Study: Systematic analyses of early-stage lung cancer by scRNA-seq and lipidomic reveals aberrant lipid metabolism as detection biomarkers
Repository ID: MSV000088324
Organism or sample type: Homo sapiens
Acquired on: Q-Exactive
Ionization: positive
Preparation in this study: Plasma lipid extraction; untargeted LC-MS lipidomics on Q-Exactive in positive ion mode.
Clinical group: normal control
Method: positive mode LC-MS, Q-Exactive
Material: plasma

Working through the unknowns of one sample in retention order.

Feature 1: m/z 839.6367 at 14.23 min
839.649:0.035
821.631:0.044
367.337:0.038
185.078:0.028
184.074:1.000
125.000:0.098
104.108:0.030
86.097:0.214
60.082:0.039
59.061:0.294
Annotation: Small ions: 86.097 C5H12N+, 59.061 C2H7N2+. No confident formula. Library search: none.

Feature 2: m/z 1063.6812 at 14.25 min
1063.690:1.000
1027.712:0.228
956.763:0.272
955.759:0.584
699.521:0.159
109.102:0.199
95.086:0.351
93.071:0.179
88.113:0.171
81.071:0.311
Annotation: Losses from the precursor: HCl to 1027.712. Small ions: 109.102 C8H13+, 95.086 C7H11+, 93.071 C7H9+, 88.113 C5H14N+, 81.071 C6H9+. No confident formula. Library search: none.

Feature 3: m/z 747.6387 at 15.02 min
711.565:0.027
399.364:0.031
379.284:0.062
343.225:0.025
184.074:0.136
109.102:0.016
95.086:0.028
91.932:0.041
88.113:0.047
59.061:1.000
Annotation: Small ions: 59.061 C2H7N2+. Ranked ion formulas (unconfirmed): C42H88N2O6P+ 0.19. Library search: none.

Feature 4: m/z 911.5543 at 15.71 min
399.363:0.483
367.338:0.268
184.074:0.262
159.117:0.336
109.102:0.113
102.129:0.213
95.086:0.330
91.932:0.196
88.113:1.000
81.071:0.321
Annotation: Small ions: 109.102 C8H13+, 102.129 C6H16N+, 95.086 C7H11+, 88.113 C5H14N+, 81.071 C6H9+. No confident formula. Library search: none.

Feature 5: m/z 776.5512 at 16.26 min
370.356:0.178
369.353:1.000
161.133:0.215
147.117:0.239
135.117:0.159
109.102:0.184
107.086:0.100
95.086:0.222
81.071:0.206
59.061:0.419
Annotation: Small ions: 147.117 C11H15+, 135.117 C10H15+, 109.102 C8H13+, 107.086 C8H11+, 95.086 C7H11+, 81.071 C6H9+, 59.061 C2H7N2+. No confident formula. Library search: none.

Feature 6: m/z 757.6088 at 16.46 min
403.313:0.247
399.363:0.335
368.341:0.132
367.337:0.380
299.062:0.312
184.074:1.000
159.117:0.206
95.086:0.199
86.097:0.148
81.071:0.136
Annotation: Small ions: 159.117 C12H15+, 95.086 C7H11+, 86.097 C5H12N+, 81.071 C6H9+. No confident formula. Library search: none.

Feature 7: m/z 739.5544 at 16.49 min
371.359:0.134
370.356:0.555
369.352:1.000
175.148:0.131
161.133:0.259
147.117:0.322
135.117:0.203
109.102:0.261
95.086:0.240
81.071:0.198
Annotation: Small ions: 135.117 C10H15+, 109.102 C8H13+, 95.086 C7H11+, 81.071 C6H9+. No confident formula. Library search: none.

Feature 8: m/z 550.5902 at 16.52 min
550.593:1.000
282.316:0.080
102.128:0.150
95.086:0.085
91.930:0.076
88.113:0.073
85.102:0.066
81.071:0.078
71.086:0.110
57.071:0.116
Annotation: Tentative composition C37H76NO+. Confidence 0.54.
Ranked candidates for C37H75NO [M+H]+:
0.15 heptatriacontanamide, CCCCCCCCCCCCCCCCCCCCCCCCCCCCCCCCCCCCC(N)=O
0.85 something else
Assigned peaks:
57.071 C4H9+
71.086 C5H11+
81.071 C6H9+
85.102 C6H13+
88.113 C5H14N+
95.086 C7H11+
102.128 C6H16N+
282.316 C19H40N+
550.593 precursor
